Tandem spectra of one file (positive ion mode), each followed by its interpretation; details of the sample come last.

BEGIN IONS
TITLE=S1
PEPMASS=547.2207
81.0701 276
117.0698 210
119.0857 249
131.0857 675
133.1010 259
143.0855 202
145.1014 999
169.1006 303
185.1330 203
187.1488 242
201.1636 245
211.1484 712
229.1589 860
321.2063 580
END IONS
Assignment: A weak lead: SQMG 16:5, C25H38O11S, [M+H]+. Retention 415 s.
Fragment ions: 81.0701 = C6H9+ | 117.0698 = C9H9+ | 119.0857 = C9H11+ | 131.0857 = C10H11+ | 133.1010 = C10H13+ | 143.0855 = C11H11+ | 145.1014 = C11H13+ | 169.1006 = C13H13+ | 185.1330 = C14H17+ | 187.1488 = C14H19+ | 201.1636 = C15H21+ | 211.1484 = C16H19+ | 229.1589 = C16H21O+ | 321.2063 = C19H29O4+

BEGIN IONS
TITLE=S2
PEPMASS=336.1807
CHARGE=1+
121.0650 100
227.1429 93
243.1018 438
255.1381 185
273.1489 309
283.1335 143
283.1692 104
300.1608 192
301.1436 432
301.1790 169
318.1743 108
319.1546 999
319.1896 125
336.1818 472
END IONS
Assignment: Ion C18H26NO5+, likely [M+NH4]+ of C18H22O5; structure open. Retention 417 s.
Fragment ions: 121.0650 = C8H9O+ | 227.1429 = C16H19O+ (C2H7NO4 lost) | 243.1018 = C15H15O3+ (C3H11NO2 lost) | 255.1381 = C17H19O2+ (CH7NO3 lost) | 273.1489 = C17H21O3+ (CH5NO2 lost) | 283.1335 = C18H19O3+ (2 H2O + NH3 lost) | 301.1436 = C18H21O4+ (H2O + NH3 lost) | 319.1546 = C18H23O5+ (NH3 lost) | 336.1818 = C18H26NO5+ precursor

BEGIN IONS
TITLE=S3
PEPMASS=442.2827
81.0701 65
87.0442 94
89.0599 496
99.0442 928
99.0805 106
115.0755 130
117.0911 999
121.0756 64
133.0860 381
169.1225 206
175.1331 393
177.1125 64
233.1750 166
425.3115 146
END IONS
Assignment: Low-mass fragments fit 169.1225 C10H17O2+, 133.0860 C6H13O3+, 117.0911 C6H13O2+, 115.0755 C6H11O2+, 99.0805 C6H11O+, 99.0442 C5H7O2+, 89.0599 C4H9O2+, 87.0442 C4H7O2+, 81.0701 C6H9+. Commonly read as 133.0860 (polyethylene glycol unit), 89.0599 (polyethylene glycol unit), though other structures fit. Tentative formulas, best first: C20H44NO7S+ (82% of fragment height). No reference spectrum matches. Retention 417 s.

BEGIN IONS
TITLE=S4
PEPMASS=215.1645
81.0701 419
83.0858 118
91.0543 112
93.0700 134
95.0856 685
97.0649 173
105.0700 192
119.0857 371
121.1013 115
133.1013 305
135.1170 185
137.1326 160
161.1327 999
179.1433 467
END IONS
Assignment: Ion C12H23O3+, likely [M+H]+ of C12H22O3; structure open. Retention 421 s.
Fragment ions: 81.0701 = C6H9+ (C6H14O3 lost) | 83.0858 = C6H11+ (C6H12O3 lost) | 91.0543 = C7H7+ (C5H16O3 lost) | 93.0700 = C7H9+ (C5H14O3 lost) | 95.0856 = C7H11+ (C5H12O3 lost) | 97.0649 = C6H9O+ (C6H14O2 lost) | 105.0700 = C8H9+ (C4H14O3 lost) | 119.0857 = C9H11+ (C3H12O3 lost) | 121.1013 = C9H13+ (C3H10O3 lost) | 133.1013 = C10H13+ (C2H10O3 lost) | 135.1170 = C10H15+ (C2H8O3 lost) | 137.1326 = C10H17+ (C2H6O3 lost) | 161.1327 = C12H17+ (3 H2O lost) | 179.1433 = C12H19O+ (2 H2O lost)

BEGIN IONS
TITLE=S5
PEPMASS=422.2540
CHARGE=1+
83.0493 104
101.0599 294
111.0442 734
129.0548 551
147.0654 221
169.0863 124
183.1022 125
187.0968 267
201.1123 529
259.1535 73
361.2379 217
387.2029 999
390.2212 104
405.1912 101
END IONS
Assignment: Low-mass fragments fit 169.0863 C9H13O3+, 147.0654 C6H11O4+, 129.0548 C6H9O3+, 111.0442 C6H7O2+, 101.0599 C5H9O2+, 83.0493 C5H7O+. Formula: undetermined. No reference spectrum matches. Retention 423 s.

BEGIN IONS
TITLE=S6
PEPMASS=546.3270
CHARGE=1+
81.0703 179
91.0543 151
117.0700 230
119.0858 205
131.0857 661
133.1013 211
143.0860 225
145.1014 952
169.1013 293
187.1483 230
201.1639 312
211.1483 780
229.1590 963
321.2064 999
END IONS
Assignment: Best ion formula, uncertain: C27H48NO10+. Another ion of the same compound would help confirm this. Retention 428 s.
Fragment ions: 81.0703 = C6H9+ | 91.0543 = C7H7+ | 117.0700 = C9H9+ | 119.0858 = C9H11+ | 131.0857 = C10H11+ | 133.1013 = C10H13+ | 143.0860 = C11H11+ | 145.1014 = C11H13+ | 169.1013 = C13H13+ | 187.1483 = C14H19+ | 201.1639 = C15H21+ | 211.1483 = C16H19+ | 229.1590 = C16H21O+ | 321.2064 = C19H29O4+

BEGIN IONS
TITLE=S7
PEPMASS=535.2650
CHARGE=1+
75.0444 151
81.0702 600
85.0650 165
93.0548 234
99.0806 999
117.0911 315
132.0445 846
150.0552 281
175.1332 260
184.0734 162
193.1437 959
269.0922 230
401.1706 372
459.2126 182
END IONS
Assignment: Ion C27H39N2O9+, likely [M+H]+ of C27H38N2O9; structure open. This scan alone may not settle the call. Retention 430 s.
Fragment ions: 75.0444 = C3H7O2+ | 81.0702 = C6H9+ | 85.0650 = C5H9O+ | 93.0548 = C3H9O3+ | 99.0806 = C6H11O+ | 117.0911 = C6H13O2+ | 132.0445 = C8H6NO+ | 150.0552 = C8H8NO2+ | 175.1332 = C9H19O3+ | 184.0734 = C9H12O4+• | 193.1437 = C9H21O4+ | 269.0922 = C15H13N2O3+ | 401.1706 = C21H25N2O6+ (C6H14O3 lost) | 459.2126 = C24H31N2O7+ (C3H8O2 lost)

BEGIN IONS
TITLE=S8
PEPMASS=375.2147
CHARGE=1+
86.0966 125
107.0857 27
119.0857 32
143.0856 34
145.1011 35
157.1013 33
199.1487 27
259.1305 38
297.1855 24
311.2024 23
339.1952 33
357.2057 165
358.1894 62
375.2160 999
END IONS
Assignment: Precursor loses NH3 to 358.1894. Low-mass fragments fit 157.1013 C12H13+, 145.1011 C11H13+, 143.0856 C11H11+, 119.0857 C9H11+, 107.0857 C8H11+, 86.0966 C5H12N+. Commonly read as 86.0966 (leucine or isoleucine immonium), though other structures fit. Tentative formulas, best first: C21H28N4NaO+ (78% of fragment height). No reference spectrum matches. Retention 431 s.

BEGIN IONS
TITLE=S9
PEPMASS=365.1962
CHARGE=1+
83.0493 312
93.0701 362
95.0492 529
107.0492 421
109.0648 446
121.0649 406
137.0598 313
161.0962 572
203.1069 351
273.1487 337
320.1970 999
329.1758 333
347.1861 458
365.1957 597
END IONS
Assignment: Ion C20H29O6+, likely [M+H]+ of C20H28O6; structure open. Retention 431 s.
Fragment ions: 83.0493 = C5H7O+ | 93.0701 = C7H9+ | 95.0492 = C6H7O+ | 107.0492 = C7H7O+ | 109.0648 = C7H9O+ | 121.0649 = C8H9O+ | 137.0598 = C8H9O2+ | 161.0962 = C11H13O+ | 203.1069 = C13H15O2+ (C7H14O4 lost) | 273.1487 = C17H21O3+ (C3H8O3 lost) | 329.1758 = C20H25O4+ (2 H2O lost) | 347.1861 = C20H27O5+ (H2O lost) | 365.1957 = C20H29O6+ precursor

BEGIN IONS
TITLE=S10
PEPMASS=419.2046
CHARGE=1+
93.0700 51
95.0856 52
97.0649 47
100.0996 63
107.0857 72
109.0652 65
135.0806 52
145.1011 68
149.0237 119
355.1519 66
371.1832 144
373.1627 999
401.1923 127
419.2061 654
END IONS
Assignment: Best ion formula, uncertain: C21H32NaO7+. Retention 432 s.
Fragment ions: 93.0700 = C7H9+ | 95.0856 = C7H11+ | 97.0649 = C6H9O+ | 107.0857 = C8H11+ | 109.0652 = C7H9O+ | 135.0806 = C9H11O+ | 145.1011 = C11H13+ | 149.0237 = C8H5O3+ | 371.1832 = C20H28NaO5+ (CH4O2 lost) | 373.1627 = C19H26NaO6+ (C2H6O lost) | 419.2061 = C21H32NaO7+ precursor

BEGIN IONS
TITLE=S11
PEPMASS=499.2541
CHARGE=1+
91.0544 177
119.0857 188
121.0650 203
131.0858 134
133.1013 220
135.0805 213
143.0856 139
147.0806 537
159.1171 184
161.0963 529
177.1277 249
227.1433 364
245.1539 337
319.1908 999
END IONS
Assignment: Ion C25H39O10+, likely [M+H]+ of C25H38O10; structure open. Retention 436 s.
Fragment ions: 91.0544 = C7H7+ | 119.0857 = C9H11+ | 121.0650 = C8H9O+ | 131.0858 = C10H11+ | 133.1013 = C10H13+ | 135.0805 = C9H11O+ | 143.0856 = C11H11+ | 147.0806 = C10H11O+ | 159.1171 = C12H15+ | 161.0963 = C11H13O+ | 177.1277 = C12H17O+ | 227.1433 = C16H19O+ | 245.1539 = C16H21O2+ | 319.1908 = C19H27O4+ (C6H12O6 lost)

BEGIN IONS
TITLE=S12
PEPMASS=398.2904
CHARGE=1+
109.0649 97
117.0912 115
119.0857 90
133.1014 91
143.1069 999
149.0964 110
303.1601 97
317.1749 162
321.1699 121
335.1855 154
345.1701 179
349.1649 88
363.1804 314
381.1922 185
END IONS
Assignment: Ion C22H40NO5+, likely [M+NH4]+ of C22H36O5; structure open. Retention 438 s.
Fragment ions: 109.0649 = C7H9O+ | 117.0912 = C6H13O2+ | 119.0857 = C9H11+ | 133.1014 = C10H13+ | 143.1069 = C8H15O2+ | 149.0964 = C10H13O+

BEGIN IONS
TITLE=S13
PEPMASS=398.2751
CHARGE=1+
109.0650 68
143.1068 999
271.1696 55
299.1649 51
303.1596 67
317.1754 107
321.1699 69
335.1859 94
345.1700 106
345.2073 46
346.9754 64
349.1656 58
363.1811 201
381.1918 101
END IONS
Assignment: Ion C18H40NO8+, likely [M+NH4]+ of C18H36O8; structure open. This scan alone may not settle the call. Retention 441 s.
Fragment ions: 109.0650 = C7H9O+ | 143.1068 = C8H15O2+

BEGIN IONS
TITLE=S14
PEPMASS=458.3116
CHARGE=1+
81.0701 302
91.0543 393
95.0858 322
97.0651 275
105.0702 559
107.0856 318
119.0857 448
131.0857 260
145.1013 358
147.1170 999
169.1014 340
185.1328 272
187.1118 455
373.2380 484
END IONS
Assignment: Best ion formula, uncertain: C24H44NO7+. Retention 446 s.
Fragment ions: 81.0701 = C6H9+ | 91.0543 = C7H7+ | 95.0858 = C7H11+ | 97.0651 = C6H9O+ | 105.0702 = C8H9+ | 107.0856 = C8H11+ | 119.0857 = C9H11+ | 131.0857 = C10H11+ | 145.1013 = C11H13+ | 147.1170 = C11H15+ | 169.1014 = C13H13+ | 185.1328 = C14H17+ | 187.1118 = C13H15O+ | 373.2380 = C23H33O4+ (CH11NO3 lost)

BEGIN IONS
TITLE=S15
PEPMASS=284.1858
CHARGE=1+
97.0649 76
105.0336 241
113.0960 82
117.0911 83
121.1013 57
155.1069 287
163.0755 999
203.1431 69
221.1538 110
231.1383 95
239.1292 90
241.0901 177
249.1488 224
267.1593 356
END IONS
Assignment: Ion C15H26NO4+, likely [M+NH4]+ of C15H22O4; structure open. Retention 447 s.
Fragment ions: 97.0649 = C6H9O+ (C9H17NO3 lost) | 105.0336 = C7H5O+ (C8H21NO3 lost) | 113.0960 = C7H13O+ (C8H13NO3 lost) | 117.0911 = C6H13O2+ (C9H13NO2 lost) | 121.1013 = C9H13+ (C6H13NO4 lost) | 155.1069 = C9H15O2+ (C6H11NO2 lost) | 203.1431 = C14H19O+ (CH7NO3 lost) | 221.1538 = C14H21O2+ (CH5NO2 lost) | 231.1383 = C15H19O2+ (2 H2O + NH3 lost) | 249.1488 = C15H21O3+ (H2O + NH3 lost) | 267.1593 = C15H23O4+ (NH3 lost)

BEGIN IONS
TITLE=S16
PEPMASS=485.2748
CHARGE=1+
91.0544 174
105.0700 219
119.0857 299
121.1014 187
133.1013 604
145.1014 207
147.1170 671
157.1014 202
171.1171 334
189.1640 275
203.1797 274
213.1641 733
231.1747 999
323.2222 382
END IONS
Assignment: A weak lead: MGMG 16:4, C25H40O9, [M+H]+. Retention 449 s.
Fragment ions: 91.0544 = C7H7+ | 105.0700 = C8H9+ | 119.0857 = C9H11+ | 121.1014 = C9H13+ | 133.1013 = C10H13+ | 145.1014 = C11H13+ | 147.1170 = C11H15+ | 157.1014 = C12H13+ | 171.1171 = C13H15+ | 189.1640 = C14H21+ | 203.1797 = C15H23+ | 213.1641 = C16H21+ | 231.1747 = C16H23O+ | 323.2222 = C19H31O4+ (C6H10O5 lost)

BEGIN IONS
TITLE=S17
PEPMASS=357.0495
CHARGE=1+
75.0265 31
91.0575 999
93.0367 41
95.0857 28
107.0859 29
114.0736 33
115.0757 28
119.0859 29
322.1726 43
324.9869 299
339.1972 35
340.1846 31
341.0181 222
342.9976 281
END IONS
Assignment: Tentative formulas, best first: C15H18ClN2O2S2+ (63% of fragment height). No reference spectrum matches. Retention 452 s.

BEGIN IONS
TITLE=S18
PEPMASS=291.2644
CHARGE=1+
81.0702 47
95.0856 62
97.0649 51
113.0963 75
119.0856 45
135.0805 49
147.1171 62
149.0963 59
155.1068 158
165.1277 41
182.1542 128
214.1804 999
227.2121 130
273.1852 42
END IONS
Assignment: Low-mass fragments fit 113.0963 C7H13O+. Tentative formulas, best first: C15H35N2O3+ (73% of fragment height). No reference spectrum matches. Retention 453 s.

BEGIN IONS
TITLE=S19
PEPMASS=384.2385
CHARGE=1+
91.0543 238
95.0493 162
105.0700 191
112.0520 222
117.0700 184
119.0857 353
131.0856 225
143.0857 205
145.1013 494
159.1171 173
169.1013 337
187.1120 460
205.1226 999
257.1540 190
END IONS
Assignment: Best ion formula, uncertain: C20H34NO6+. Retention 455 s.
Fragment ions: 91.0543 = C7H7+ | 95.0493 = C6H7O+ | 105.0700 = C8H9+ | 117.0700 = C9H9+ | 119.0857 = C9H11+ | 131.0856 = C10H11+ | 143.0857 = C11H11+ | 145.1013 = C11H13+ | 159.1171 = C12H15+ | 169.1013 = C13H13+ | 187.1120 = C13H15O+ (C7H19NO5 lost) | 205.1226 = C13H17O2+ (C7H17NO4 lost) | 257.1540 = C17H21O2+ (C3H13NO4 lost)

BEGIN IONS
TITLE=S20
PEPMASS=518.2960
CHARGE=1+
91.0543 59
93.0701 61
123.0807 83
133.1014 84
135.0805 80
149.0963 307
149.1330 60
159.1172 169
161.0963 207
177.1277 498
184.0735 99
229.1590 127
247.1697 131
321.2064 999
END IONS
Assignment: Best ion formula, uncertain: C25H44NO10+. Retention 458 s.
Fragment ions: 91.0543 = C7H7+ | 93.0701 = C7H9+ | 123.0807 = C8H11O+ | 133.1014 = C10H13+ | 135.0805 = C9H11O+ | 149.0963 = C10H13O+ | 149.1330 = C11H17+ | 159.1172 = C12H15+ | 161.0963 = C11H13O+ | 177.1277 = C12H17O+ | 229.1590 = C16H21O+ | 247.1697 = C16H23O2+ | 321.2064 = C19H29O4+ (C6H15NO6 lost)

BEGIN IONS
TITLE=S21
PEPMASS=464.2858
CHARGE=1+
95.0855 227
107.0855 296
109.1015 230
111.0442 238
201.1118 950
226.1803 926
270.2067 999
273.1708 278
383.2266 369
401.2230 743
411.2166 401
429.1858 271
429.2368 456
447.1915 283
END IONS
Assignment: Best ion formula, uncertain: C22H42NO9+. This scan alone may not settle the call. Retention 459 s.
Fragment ions: 95.0855 = C7H11+ | 107.0855 = C8H11+ | 109.1015 = C8H13+ | 111.0442 = C6H7O2+ | 201.1118 = C10H17O4+ | 226.1803 = C13H24NO2+ | 270.2067 = C15H28NO3+ (C7H14O6 lost) | 273.1708 = C14H25O5+ (C8H17NO4 lost)

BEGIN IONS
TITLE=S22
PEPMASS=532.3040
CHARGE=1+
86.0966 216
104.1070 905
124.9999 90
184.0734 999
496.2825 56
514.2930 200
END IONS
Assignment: Likely the lipid PC 18:3 (C26H46NO8P, [M+H]+). Retention 460 s.
Fragment ions: 86.0966 = C5H12N+ | 104.1070 = C5H14NO+ | 124.9999 = C2H6O4P+ | 184.0734 = C5H15NO4P+ | 496.2825 = C26H43NO6P+ (2 H2O lost) | 514.2930 = C26H45NO7P+ (H2O lost)

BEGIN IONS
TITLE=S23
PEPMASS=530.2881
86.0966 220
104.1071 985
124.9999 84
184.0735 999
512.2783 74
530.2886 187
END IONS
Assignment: Tentative formulas, best first: C26H45NO8P+ (100% of fragment height); C31H41NNaO5+ (100% of fragment height). Top candidate: [M+H]+ of C26H44NO8P. Assuming C26H45NO8P+: fragment formulas: 512.2783 C26H43NO7P+, 184.0735 C5H15NO4P+, 124.9999 C2H6O4P+, 104.1071 C5H14NO+, 86.0966 C5H12N+. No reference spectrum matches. Retention 460 s.

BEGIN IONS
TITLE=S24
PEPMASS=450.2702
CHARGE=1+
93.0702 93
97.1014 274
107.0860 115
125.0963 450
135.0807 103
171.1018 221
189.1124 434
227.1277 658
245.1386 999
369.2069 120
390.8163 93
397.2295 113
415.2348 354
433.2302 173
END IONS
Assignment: Best ion formula, uncertain: C21H40NO9+. Retention 463 s.
Fragment ions: 93.0702 = C7H9+ | 97.1014 = C7H13+ | 107.0860 = C8H11+ | 125.0963 = C8H13O+ | 135.0807 = C9H11O+ | 171.1018 = C9H15O3+ | 189.1124 = C9H17O4+ | 227.1277 = C12H19O4+ | 245.1386 = C12H21O5+

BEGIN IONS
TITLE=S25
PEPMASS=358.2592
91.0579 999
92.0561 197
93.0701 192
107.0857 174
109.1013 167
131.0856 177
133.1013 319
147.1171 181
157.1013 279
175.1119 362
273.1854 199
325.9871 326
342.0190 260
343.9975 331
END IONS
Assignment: Best ion formula, uncertain: C19H36NO5+. This spectrum alone may not be enough to confirm it. Retention 466 s.
Fragment ions: 93.0701 = C7H9+ | 107.0857 = C8H11+ | 109.1013 = C8H13+ | 131.0856 = C10H11+ | 133.1013 = C10H13+ | 147.1171 = C11H15+ | 157.1013 = C12H13+ | 175.1119 = C12H15O+ (C7H21NO4 lost) | 273.1854 = C18H25O2+ (CH11NO3 lost)

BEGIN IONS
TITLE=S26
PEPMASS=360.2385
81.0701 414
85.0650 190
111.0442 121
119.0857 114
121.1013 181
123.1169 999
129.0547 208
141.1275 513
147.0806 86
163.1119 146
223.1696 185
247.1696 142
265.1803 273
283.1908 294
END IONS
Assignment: Best ion formula, uncertain: C18H34NO6+. Retention 466 s.
Fragment ions: 81.0701 = C6H9+ | 85.0650 = C5H9O+ | 111.0442 = C6H7O2+ | 119.0857 = C9H11+ | 121.1013 = C9H13+ | 123.1169 = C9H15+ | 129.0547 = C6H9O3+ | 141.1275 = C9H17O+ | 147.0806 = C10H11O+ | 163.1119 = C11H15O+ (C7H19NO5 lost) | 223.1696 = C14H23O2+ (C4H11NO4 lost) | 247.1696 = C16H23O2+ (C2H11NO4 lost) | 265.1803 = C16H25O3+ (C2H9NO3 lost) | 283.1908 = C16H27O4+ (C2H7NO2 lost)

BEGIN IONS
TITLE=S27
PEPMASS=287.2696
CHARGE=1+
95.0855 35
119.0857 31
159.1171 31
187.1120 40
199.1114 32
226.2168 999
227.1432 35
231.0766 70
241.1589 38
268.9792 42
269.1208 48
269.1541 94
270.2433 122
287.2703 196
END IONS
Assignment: Ion C16H35N2O2+, likely [M+H]+ of C16H34N2O2; structure open. This scan alone may not settle the call. Retention 467 s.
Fragment ions: 226.2168 = C14H28NO+ (C2H7NO lost) | 270.2433 = C16H32NO2+ (NH3 lost) | 287.2703 = C16H35N2O2+ precursor
Structure candidates for C16H34N2O2 [M+H]+, most likely first: N-[2-(2-hydroxyethylamino)ethyl]dodecanamide, CCCCCCCCCCCC(=O)NCCNCCO 21% | none of these 79%

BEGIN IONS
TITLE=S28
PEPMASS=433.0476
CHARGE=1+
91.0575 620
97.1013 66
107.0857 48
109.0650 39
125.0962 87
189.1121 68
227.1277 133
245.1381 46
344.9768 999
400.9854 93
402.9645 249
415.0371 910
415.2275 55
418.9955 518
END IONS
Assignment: Precursor loses H2O to 415.0371. Low-mass fragments fit 125.0962 C8H13O+, 97.1013 C7H13+. Formula: undetermined. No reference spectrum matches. Retention 469 s.

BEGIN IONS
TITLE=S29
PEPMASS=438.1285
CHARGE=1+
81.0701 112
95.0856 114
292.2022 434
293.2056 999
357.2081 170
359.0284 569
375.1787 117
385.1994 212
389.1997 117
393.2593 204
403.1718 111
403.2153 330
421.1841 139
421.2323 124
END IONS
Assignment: Low-mass fragments fit 95.0856 C7H11+, 81.0701 C6H9+. Formula: undetermined. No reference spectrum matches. Retention 469 s.

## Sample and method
Source given for the study: Ocean Environmental Samples
MS platform: Q Exactive
Sample metadata: method: Q Exactive
Study: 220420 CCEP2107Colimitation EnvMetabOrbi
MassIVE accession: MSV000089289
